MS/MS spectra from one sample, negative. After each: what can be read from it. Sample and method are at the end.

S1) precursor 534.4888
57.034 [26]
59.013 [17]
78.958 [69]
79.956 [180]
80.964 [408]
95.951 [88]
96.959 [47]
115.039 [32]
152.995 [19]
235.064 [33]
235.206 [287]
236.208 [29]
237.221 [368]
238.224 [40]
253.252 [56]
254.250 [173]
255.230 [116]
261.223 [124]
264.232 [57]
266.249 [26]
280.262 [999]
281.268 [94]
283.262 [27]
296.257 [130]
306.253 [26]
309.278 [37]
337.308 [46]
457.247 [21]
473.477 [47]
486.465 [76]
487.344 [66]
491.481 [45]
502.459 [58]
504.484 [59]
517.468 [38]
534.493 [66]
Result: Likely formula C34H65NO3 ([M-H]-, ion C34H64NO3-). Class: Sphingolipids. (p = 0.93).
Peaks:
- 235.206: C16H27O-
- 237.221: C16H29O-
- 253.252: C17H33O-
- 255.230: C16H31O2-
- 264.232: C17H30NO-
- 280.262: C18H34NO-
- 296.257: C18H34NO2-
- 337.308: C22H41O2-
- 486.465: C33H60NO-
- 491.481: C33H63O2-
- 502.459: C33H60NO2-

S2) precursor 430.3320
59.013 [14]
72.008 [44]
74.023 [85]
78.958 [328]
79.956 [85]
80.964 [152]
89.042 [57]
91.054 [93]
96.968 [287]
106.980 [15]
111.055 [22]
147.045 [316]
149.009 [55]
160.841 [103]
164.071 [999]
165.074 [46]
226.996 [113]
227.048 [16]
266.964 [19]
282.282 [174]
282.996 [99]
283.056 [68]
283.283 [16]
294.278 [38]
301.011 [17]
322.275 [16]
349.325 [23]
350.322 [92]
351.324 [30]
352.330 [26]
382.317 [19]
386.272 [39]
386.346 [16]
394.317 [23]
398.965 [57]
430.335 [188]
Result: [M-H]- of C27H45NO3; probably N-Stearoyl phenylalanine, CCCCCCCCCCCCCCCCCC(=O)NC(Cc1ccccc1)C(=O)O or a near isomer. Class: Carboxylic acids and derivatives. (p = 0.83).
Peaks:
- 72.008: C2H2NO2-
- 74.023: C2H4NO2-
- 91.054: C7H7-
- 147.045: C9H7O2-
- 164.071: C9H10NO2-
Chance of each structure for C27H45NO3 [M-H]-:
- N-Stearoyl phenylalanine, CCCCCCCCCCCCCCCCCC(=O)NC(Cc1ccccc1)C(=O)O (0.83)
- not listed (0.17)

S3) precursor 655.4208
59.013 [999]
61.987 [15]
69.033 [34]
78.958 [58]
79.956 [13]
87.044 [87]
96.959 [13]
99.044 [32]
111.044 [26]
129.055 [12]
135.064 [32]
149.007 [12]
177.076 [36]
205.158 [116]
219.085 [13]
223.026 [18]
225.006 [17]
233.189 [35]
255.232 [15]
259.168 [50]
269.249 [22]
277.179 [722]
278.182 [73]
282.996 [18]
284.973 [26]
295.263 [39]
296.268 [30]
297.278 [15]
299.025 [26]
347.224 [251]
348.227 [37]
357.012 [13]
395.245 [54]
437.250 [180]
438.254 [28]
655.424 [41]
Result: Tentatively CC(C)(C)c1cc(CCC(=O)OCC(CO)(CO)COC(=O)CCc2cc(C(C)(C)C)c(O)c(C(C)(C)C)c2)cc(C(C)(C)C)c1O (C39H60O8, [M-H]-). Class: Benzene and substituted derivatives. (p = 0.69).
Peaks:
- 59.013: C2H3O2-
- 87.044: C4H7O2-
- 205.158: C14H21O-
- 259.168: C17H23O2-
- 277.179: C17H25O3-
- 437.250: C24H37O7-
- 655.424: C39H59O8- precursor
Chance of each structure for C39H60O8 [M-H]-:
- CC(C)(C)c1cc(CCC(=O)OCC(CO)(CO)COC(=O)CCc2cc(C(C)(C)C)c(O)c(C(C)(C)C)c2)cc(C(C)(C)C)c1O (0.69)
- not listed (0.31)

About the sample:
Species named by the depositors: Rattus norvegicus
Instrument: Thermo Q Exactive HF-X Orbitrap
Method: negative ion mode, reversed phase HSS T3
Run details: chromatography: Reversed phase; ACQUITY UPLC HSS T3 (100 x 2.1mm,1.8um); material: Rat H9C2 cell line
Study: The metabolic effects of succinylation and desuccinylation of HADHB at lysine 292
Repository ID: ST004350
